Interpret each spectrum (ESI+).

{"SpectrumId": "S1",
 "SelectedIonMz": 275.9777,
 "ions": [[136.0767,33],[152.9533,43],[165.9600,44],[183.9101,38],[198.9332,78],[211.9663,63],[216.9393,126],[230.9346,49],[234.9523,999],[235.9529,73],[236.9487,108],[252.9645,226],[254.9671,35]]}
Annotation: Reads as inorganic or metal-containing ion. Confidence 0.80. RT = 2.3 min

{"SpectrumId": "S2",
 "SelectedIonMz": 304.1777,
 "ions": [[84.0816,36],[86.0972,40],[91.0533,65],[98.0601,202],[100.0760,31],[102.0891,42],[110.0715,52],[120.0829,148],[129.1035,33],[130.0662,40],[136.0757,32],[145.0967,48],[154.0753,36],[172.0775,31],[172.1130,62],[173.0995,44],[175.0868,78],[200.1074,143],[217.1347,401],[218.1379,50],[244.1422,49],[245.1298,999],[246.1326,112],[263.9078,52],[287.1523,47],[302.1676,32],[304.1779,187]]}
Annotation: Likely N=C(N)NCCCC1NC(=O)C(Cc2ccccc2)NC1=O or a close isomer (C15H21N5O2, [M+H]+). Confidence 0.74. RT = 2.6 min.
Structure candidates for C15H21N5O2 [M+H]+, most likely first: N=C(N)NCCCC1NC(=O)C(Cc2ccccc2)NC1=O (0.74); none of these (0.26)

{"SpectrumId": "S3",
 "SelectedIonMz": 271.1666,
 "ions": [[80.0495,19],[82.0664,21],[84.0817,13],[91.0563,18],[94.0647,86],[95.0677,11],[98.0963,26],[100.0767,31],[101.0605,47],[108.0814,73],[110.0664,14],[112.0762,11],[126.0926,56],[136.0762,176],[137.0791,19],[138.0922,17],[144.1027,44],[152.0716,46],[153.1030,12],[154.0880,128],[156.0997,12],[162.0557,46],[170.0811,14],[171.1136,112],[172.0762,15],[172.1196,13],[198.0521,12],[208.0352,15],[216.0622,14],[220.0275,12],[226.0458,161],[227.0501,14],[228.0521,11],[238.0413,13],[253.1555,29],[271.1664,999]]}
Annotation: Neutral losses: H2O to 253.1555. Assigned ions: 154.0880 C8H12NO2+, 136.0762 C8H10NO+. C13H23N2O4+; most likely C13H22N2O4 as [M+H]+. No structure assigned. Confidence 0.76. RT = 2.9 min.
Structure candidates for C13H22N2O4 [M+H]+, most likely first: O=C(O)CCCCN=CCC=NCCCCC(=O)O (in silico) (0.10); none of these (0.90)

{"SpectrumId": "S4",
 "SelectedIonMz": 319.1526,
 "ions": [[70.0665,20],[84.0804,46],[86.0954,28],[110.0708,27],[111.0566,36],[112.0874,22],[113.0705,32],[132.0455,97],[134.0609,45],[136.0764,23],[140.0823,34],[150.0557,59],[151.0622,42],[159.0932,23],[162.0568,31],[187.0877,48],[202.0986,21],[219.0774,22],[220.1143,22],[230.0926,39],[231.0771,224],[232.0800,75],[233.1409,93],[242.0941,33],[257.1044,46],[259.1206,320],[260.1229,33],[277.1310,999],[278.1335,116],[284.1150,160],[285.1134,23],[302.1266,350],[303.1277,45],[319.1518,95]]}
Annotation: Neutral losses: NH3 to 302.1266, H2O + NH3 to 284.1150. Ion formula probably C14H19N6O3+. This scan alone may not settle the call. Confidence 0.75. RT = 2.9 min

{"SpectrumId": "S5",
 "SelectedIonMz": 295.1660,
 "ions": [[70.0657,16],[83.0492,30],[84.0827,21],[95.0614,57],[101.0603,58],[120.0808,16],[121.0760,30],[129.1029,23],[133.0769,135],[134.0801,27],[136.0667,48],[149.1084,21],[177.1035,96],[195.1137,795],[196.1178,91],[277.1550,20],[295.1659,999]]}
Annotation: Assigned ions: 195.1137 C10H15N2O2+, 177.1035 C10H13N2O+, 133.0769 C8H9N2+, 101.0603 C5H9O2+. Ion formula probably C15H23N2O4+. Confidence 0.61. RT = 2.9 min

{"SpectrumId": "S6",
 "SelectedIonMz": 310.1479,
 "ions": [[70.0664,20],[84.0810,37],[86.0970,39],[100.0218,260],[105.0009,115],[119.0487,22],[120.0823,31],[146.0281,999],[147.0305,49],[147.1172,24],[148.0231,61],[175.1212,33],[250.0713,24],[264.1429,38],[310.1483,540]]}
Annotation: Ion formula probably C16H24NO3S+. This scan alone may not settle the call. Confidence 0.74. RT = 3.0 min.
Structure candidates for C16H23NO3S [M+H]+, most likely first: CCC(C)(C)c1ccc(OCC2NC(C(=O)O)CS2)cc1 (0.21); Cc1ccc(C(C)(C)C)c(OCC2NC(C(=O)O)CS2)c1 (0.04); none of these (0.75)

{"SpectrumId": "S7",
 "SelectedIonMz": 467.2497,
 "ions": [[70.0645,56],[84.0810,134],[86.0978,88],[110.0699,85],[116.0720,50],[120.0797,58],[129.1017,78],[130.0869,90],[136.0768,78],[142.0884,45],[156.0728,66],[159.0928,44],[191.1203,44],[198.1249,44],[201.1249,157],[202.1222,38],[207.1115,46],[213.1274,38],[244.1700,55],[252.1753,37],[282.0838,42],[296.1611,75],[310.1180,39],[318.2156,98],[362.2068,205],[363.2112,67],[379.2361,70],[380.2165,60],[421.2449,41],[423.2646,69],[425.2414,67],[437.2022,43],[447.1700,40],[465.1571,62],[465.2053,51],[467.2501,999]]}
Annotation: Neutral losses: C2H2O to 425.2414, CH2O2 to 421.2449. By mass alone: 116.0720 C5H10NO2+, 86.0978 C5H12N+, 84.0810 C5H10N+, 70.0645 C4H8N+. RT = 3.0 min

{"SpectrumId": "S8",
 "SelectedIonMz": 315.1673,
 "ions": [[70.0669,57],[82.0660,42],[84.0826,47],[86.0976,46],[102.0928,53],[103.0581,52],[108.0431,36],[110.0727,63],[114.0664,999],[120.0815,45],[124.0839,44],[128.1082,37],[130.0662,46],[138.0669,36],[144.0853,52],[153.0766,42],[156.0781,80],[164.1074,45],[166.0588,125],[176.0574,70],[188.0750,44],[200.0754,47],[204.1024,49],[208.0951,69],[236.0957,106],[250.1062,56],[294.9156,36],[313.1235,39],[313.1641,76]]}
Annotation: By mass alone: 102.0928 C5H12NO+. Tentative formulas, best first: C13H23N4O5+ (70% of fragment height). RT = 3.1 min

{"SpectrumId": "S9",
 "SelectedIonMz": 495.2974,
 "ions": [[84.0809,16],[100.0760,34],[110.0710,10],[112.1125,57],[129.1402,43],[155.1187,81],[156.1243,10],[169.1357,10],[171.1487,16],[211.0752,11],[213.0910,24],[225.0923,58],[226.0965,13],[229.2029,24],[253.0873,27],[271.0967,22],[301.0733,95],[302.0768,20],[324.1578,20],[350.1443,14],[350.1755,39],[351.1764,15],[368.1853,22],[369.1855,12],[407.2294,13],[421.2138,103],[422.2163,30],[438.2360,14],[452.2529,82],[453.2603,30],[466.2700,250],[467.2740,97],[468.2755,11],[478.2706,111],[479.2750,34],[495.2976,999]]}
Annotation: Neutral losses: NH3 to 478.2706. Fragment formulas: 478.2706 C28H36N3O4+, 466.2700 C27H36N3O4+. C28H39N4O4+; most likely C28H38N4O4 as [M+H]+. No structure assigned. Likely class: Macrolactams. Confidence 0.76. RT = 3.2 min.
Structure candidates for C28H38N4O4 [M+H]+, most likely first: O=C1CC2NCCCNCCCCN(CCCN1)C(=O)CCc1ccc(O)c(c1)Oc1ccc2cc1 (in silico) (0.17); none of these (0.83)

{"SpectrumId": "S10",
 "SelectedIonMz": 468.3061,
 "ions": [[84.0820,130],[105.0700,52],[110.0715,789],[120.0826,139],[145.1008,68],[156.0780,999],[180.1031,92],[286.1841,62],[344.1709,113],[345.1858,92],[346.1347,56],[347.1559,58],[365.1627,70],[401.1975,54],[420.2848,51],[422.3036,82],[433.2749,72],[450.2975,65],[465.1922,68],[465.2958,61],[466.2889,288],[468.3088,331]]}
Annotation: Ion formula probably C24H42N3O6+. Confidence 0.64. RT = 4.2 min

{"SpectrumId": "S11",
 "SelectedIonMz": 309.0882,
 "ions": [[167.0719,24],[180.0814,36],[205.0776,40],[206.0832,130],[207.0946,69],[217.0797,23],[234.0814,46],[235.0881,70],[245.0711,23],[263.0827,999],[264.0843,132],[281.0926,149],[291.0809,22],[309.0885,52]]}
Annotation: Neutral losses: CO to 281.0926, CH2O2 to 263.0827. Assigned ions: 281.0926 C16H13N2O3+, 263.0827 C16H11N2O2+. Likely Flazin, O=C(O)c1cc2c([nH]c3ccccc32)c(-c2ccc(CO)o2)n1 (C17H12N2O4, [M+H]+). Likely class: Harmala alkaloids. Confidence 0.81. RT = 4.4 min.
Structure candidates for C17H12N2O4 [M+H]+, most likely first: Flazin, O=C(O)c1cc2c([nH]c3ccccc32)c(-c2ccc(CO)o2)n1 (0.81); none of these (0.19)

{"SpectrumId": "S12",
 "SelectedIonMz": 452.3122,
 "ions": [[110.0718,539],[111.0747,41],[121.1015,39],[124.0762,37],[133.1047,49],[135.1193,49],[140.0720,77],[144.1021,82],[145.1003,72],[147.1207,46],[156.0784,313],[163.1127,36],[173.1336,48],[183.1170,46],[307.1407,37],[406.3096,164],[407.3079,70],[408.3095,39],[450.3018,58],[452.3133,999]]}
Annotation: C24H42N3O5+; most likely C24H41N3O5 as [M+H]+. No structure assigned. Likely class: Carboxylic acids and derivatives. Confidence 0.88. RT = 4.6 min.
Structure candidates for C24H41N3O5 [M+H]+, most likely first: O=C(O)CCCCCCCCCCCCCCCCC(=O)NC(Cc1cnc[nH]1)C(=O)O (in silico) (0.12); O=C(CCCCCCCC1OC1CCCCCCCCO)NC(Cc1cnc[nH]1)C(=O)O (in silico) (0.04); none of these (0.84)

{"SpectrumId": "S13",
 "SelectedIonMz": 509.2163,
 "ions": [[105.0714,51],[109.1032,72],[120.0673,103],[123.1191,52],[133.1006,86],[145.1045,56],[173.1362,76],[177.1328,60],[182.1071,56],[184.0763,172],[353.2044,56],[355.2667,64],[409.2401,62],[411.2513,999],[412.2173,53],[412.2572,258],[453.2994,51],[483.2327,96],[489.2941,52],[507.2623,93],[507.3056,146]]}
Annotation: C24H38NaO8S+; most likely C24H38O8S as [M+Na]+. No structure assigned. Likely class: Steroids and steroid derivatives. This scan alone may not settle the call. Confidence 0.91. RT = 4.7 min.
Structure candidates for C24H38O8S [M+Na]+, most likely first: CC(CCC(=O)O)C1CCC2C3C(O)CC4CC(OS(=O)(=O)O)CCC4(C)C3CC(=O)C12C (in silico) (0.12); CC(CCC(=O)O)C1CCC2C3C(OS(=O)(=O)O)CC4CC(=O)CCC4(C)C3CC(O)C12C (0.11); CC(CCC(=O)O)C1CCC2C3C(=O)CC4CC(O)CCC4(C)C3CC(OS(=O)(=O)O)C12C (in silico) (0.03); none of these (0.74)

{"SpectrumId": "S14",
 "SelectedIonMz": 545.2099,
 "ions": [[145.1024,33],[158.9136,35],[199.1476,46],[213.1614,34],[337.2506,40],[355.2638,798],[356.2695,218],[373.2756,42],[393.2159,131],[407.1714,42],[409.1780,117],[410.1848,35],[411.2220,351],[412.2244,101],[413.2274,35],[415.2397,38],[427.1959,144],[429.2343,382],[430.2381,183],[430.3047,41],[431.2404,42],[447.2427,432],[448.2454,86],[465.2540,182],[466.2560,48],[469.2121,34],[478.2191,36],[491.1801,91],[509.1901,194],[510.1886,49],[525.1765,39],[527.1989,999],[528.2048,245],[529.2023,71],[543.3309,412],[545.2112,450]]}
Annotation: Neutral losses: H2O to 527.1989, 2 H2O to 509.1901, SO3 to 465.2540. RT = 4.9 min

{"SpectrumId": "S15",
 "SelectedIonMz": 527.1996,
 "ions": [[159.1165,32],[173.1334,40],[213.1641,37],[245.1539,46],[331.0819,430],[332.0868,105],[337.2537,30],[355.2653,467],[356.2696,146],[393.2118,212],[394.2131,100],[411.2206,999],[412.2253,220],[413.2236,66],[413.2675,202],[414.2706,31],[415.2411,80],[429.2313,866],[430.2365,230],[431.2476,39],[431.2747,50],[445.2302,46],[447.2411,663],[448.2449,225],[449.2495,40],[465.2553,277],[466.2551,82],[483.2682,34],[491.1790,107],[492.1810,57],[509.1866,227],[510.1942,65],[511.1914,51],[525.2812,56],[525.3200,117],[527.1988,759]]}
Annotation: Neutral losses: H2O to 509.1866, 2 H2O to 491.1790, SO3 to 447.2411. RT = 4.9 min

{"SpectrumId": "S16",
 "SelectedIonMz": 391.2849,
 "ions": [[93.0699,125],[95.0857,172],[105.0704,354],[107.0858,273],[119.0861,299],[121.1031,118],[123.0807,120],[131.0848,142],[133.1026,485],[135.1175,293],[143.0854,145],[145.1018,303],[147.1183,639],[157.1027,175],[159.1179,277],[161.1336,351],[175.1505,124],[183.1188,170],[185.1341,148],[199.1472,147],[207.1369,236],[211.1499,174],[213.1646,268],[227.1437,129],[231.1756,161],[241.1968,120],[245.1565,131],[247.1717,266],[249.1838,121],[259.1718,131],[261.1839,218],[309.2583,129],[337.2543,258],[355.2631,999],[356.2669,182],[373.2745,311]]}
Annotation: Neutral losses: H2O to 373.2745, 2 H2O to 355.2631, 3 H2O to 337.2543. Composition C24H39O4+; not identified further. Likely class: Steroids and steroid derivatives. This scan alone may not settle the call. Confidence 0.98. RT = 4.9 min

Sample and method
Source: Mus musculus
Mass spectrometer: maXis
Preparation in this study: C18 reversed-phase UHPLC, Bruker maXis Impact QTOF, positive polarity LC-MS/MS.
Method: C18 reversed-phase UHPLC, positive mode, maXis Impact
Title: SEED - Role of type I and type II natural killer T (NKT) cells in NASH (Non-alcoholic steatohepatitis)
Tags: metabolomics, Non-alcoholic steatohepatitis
